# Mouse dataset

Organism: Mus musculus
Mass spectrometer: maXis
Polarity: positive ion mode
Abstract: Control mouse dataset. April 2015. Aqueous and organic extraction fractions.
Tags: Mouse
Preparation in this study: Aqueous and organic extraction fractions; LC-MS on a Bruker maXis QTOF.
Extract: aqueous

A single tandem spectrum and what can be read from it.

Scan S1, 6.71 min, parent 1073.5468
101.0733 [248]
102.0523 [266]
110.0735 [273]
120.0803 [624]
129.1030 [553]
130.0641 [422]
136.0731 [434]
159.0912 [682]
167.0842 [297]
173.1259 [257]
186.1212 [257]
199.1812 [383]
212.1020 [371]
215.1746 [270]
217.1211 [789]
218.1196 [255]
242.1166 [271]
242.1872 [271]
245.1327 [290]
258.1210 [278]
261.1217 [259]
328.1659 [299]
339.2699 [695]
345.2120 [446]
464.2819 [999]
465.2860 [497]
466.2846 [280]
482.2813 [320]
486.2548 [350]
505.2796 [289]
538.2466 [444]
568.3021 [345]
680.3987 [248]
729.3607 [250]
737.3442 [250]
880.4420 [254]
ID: Small ions: 159.0912 C10H11N2+, 130.0641 C9H8N+. Commonly read as 159.0912 (tryptophan immonium), 130.0641 (indole methylene), though other structures fit.
